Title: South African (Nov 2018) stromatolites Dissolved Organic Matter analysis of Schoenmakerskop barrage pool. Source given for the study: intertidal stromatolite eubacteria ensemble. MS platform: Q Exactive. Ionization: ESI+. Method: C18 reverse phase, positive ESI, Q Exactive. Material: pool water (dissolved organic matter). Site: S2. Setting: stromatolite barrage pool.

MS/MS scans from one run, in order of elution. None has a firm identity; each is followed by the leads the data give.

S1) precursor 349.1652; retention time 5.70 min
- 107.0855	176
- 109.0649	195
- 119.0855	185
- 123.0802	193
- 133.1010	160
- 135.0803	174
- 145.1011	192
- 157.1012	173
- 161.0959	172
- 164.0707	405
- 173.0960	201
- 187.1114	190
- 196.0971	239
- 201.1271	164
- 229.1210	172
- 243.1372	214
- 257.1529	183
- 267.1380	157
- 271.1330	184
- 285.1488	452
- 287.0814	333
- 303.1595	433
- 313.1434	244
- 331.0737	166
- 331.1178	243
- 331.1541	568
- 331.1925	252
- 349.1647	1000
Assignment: Likely formula C19H24O6 ([M+H]+, ion C19H25O6+).

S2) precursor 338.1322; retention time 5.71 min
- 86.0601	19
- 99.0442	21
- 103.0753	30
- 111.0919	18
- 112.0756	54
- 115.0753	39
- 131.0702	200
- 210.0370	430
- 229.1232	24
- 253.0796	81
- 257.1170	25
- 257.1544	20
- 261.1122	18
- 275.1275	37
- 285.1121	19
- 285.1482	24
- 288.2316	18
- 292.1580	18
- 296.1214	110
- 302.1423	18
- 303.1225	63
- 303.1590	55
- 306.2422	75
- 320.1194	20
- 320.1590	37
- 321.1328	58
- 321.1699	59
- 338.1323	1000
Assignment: Fragments: 296.1214 C17H18N3S+, 210.0370 C13H8NS+. Likely formula C19H19N3OS ([M+H]+, ion C19H20N3OS+). Likely class: Benzothiazepines.
Chance of each structure for C19H19N3OS [M+H]+: CC(=O)N1CCN(C2=Nc3ccccc3Sc3ccccc32)CC1: 47%; not listed: 53%

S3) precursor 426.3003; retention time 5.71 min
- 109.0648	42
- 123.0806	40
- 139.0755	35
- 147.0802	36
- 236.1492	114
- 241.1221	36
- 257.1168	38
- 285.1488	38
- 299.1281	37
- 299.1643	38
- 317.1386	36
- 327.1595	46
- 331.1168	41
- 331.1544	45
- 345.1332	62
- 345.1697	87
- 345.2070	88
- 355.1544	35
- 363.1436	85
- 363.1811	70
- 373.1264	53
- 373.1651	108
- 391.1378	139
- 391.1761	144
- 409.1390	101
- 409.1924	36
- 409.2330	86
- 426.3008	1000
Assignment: Tentative composition C27H40NO3+. This ion alone may not settle the call.

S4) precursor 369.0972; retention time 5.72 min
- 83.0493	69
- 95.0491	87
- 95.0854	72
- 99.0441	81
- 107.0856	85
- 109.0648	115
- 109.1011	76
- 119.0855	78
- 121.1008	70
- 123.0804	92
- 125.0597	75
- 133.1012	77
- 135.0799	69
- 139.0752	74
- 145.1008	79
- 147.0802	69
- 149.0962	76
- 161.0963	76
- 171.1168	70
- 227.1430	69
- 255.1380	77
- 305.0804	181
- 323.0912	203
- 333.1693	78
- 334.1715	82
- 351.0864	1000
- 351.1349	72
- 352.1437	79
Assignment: The ion is C20H17O7+. This scan alone may not settle the call.

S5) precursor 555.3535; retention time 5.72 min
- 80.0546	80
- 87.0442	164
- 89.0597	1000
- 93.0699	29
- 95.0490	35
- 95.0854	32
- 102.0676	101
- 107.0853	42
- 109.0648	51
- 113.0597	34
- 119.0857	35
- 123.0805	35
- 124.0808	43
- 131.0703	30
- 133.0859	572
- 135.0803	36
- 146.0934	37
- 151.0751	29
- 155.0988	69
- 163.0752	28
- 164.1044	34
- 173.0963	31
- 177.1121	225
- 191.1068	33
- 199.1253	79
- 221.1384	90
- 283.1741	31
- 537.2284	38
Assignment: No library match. Formula candidates: C30H51O9+ (80% of fragment height). Fragments with one fitting formula: 133.0859 C6H13O3+, 109.0648 C7H9O+, 89.0597 C4H9O2+, 87.0442 C4H7O2+.

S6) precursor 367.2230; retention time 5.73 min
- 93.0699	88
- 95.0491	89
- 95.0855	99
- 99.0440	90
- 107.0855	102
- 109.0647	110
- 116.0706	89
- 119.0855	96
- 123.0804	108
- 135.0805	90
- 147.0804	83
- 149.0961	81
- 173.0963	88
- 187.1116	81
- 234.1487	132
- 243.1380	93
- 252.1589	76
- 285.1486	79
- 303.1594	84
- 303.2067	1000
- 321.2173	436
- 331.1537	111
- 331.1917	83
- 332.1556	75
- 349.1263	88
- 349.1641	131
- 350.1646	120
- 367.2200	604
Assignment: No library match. Formula candidates: C19H31N2O5+ (82% of fragment height). If right, neutral C19H30N2O5, [M+H]+. Precursor loses CH2O2 to 321.2173, CH2O2 + H2O to 303.2067. Fragments with one fitting formula: 135.0805 C9H11O+, 123.0804 C8H11O+, 119.0855 C9H11+, 109.0647 C7H9O+, 107.0855 C8H11+, 99.0440 C5H7O2+, 95.0855 C7H11+, 95.0491 C6H7O+.

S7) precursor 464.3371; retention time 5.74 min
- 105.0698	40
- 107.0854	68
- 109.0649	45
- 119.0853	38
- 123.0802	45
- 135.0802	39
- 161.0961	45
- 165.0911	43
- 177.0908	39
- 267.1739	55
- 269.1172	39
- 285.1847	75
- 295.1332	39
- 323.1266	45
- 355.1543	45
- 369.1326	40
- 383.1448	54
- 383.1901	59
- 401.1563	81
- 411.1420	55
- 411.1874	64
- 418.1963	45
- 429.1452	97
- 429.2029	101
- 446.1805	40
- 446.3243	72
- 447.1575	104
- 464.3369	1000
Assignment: Tentative composition C27H46NO5+. This spectrum alone may not be enough to confirm it.

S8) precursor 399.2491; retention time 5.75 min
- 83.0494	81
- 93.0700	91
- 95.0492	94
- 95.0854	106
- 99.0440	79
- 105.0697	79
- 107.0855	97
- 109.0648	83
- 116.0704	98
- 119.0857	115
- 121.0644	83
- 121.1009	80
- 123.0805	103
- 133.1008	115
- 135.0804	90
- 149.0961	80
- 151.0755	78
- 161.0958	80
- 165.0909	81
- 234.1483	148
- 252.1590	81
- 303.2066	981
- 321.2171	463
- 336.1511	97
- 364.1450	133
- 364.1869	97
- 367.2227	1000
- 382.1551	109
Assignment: Tentative composition C20H35N2O6+.

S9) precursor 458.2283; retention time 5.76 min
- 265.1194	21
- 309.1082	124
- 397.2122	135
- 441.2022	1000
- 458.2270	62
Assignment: Tentative composition C24H32N3O6+.

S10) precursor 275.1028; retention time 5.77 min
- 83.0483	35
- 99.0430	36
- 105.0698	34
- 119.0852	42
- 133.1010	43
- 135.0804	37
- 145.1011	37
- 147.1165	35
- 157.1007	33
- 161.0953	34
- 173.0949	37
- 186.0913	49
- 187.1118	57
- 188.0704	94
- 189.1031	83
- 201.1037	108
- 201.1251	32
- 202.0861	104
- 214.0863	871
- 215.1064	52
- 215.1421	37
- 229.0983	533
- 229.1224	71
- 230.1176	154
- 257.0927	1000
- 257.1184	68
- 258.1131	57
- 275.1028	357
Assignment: Likely formula C14H14N2O4 ([M+H]+, ion C14H15N2O4+).

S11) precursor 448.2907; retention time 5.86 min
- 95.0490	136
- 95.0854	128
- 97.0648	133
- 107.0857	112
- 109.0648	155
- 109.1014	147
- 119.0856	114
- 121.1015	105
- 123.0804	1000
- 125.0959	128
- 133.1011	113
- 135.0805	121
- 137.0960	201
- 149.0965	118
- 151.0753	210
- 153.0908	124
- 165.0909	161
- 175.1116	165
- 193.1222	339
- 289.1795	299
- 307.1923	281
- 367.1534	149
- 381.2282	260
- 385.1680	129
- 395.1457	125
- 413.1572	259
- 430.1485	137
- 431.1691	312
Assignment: Tentative composition C22H42NO8+. This ion alone may not settle the call.

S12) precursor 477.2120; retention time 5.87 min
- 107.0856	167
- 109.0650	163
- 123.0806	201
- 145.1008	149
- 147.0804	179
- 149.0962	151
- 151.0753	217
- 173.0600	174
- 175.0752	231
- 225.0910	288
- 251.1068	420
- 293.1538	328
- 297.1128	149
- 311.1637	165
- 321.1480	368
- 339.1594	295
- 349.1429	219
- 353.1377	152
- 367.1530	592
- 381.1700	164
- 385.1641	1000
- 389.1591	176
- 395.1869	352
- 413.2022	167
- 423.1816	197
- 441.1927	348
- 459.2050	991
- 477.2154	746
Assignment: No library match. Formula: undetermined. Fragments with one fitting formula: 151.0753 C9H11O2+, 149.0962 C10H13O+, 145.1008 C11H13+, 123.0806 C8H11O+, 109.0650 C7H9O+, 107.0856 C8H11+.

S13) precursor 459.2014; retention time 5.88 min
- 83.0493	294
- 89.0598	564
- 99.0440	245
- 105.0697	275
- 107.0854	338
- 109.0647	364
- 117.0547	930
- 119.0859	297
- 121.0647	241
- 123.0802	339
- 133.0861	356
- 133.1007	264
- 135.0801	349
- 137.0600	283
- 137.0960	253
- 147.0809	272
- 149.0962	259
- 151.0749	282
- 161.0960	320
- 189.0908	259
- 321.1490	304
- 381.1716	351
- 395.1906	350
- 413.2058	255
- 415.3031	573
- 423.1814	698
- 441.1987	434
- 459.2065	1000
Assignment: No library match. Formula: undetermined. Fragments with one fitting formula: 135.0801 C9H11O+, 133.0861 C6H13O3+, 123.0802 C8H11O+, 119.0859 C9H11+, 117.0547 C5H9O3+, 109.0647 C7H9O+, 107.0854 C8H11+, 89.0598 C4H9O2+.

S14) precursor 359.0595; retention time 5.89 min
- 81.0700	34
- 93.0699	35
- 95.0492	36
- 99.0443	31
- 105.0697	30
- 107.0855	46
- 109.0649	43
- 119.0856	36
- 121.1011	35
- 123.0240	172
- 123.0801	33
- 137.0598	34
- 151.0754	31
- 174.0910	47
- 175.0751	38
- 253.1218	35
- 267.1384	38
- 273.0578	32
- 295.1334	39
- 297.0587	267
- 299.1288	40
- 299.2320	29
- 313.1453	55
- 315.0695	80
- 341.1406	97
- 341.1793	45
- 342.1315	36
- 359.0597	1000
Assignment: Tentative composition C18H13ClFN2O3+. This scan alone may not settle the call.

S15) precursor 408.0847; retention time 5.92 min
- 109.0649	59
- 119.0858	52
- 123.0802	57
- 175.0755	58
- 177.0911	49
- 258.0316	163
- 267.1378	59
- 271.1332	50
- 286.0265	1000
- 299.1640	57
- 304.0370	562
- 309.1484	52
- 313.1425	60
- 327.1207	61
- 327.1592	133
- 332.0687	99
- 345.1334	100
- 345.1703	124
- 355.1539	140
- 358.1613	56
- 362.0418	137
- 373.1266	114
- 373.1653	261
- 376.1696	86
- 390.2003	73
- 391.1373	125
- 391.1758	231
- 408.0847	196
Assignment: Peaks explained: 304.0370 C15H11ClNO4+, 286.0265 C15H9ClNO3+. [M+H]+ of C19H18ClNO7; a weak lead is CCOC(=O)c1c(COCC(=O)O)nc(C)c(C(=O)O)c1-c1ccccc1Cl or something close to it. Likely class: Benzene and substituted derivatives.
Chance of each structure for C19H18ClNO7 [M+H]+: CCOC(=O)c1c(COCC(=O)O)nc(C)c(C(=O)O)c1-c1ccccc1Cl: 41%; not listed: 59%

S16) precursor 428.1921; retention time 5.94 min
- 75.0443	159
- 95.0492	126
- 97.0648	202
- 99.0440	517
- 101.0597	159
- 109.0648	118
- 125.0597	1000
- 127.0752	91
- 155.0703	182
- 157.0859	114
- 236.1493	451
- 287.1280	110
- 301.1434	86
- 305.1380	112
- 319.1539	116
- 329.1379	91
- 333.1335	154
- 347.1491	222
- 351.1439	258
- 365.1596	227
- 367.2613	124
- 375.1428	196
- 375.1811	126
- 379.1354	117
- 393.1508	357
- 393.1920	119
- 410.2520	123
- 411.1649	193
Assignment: Tentative composition C20H30NO9+.

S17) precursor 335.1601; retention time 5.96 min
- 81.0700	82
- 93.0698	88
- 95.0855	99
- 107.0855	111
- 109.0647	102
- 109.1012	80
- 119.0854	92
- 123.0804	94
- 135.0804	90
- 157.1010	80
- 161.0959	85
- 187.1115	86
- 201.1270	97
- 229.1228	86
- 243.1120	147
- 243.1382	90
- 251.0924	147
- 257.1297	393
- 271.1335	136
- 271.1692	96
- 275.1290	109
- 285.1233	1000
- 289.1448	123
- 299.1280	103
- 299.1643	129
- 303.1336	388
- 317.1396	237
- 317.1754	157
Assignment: Likely formula C17H22N2O5 ([M+H]+, ion C17H23N2O5+). This scan alone may not settle the call.

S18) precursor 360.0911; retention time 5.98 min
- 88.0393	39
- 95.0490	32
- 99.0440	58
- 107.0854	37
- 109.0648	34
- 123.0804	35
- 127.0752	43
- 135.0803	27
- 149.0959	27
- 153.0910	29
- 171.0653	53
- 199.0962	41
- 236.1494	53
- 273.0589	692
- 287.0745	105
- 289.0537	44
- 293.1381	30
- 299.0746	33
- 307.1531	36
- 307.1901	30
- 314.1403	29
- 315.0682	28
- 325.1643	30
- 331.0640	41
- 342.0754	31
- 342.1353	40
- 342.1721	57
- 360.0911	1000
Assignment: Likely formula C18H15ClFN3O2 ([M+H]+, ion C18H16ClFN3O2+). This scan alone may not settle the call.

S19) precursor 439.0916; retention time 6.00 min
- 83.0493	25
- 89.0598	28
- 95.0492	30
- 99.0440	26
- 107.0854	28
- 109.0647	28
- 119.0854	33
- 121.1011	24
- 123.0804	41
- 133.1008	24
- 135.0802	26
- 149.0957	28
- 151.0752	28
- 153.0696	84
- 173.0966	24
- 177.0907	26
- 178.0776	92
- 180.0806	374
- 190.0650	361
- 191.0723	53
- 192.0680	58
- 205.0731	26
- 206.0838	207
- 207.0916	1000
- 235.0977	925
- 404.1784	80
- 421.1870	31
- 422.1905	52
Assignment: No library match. Formula candidates: C17H19N4O8S+ (90% of fragment height).
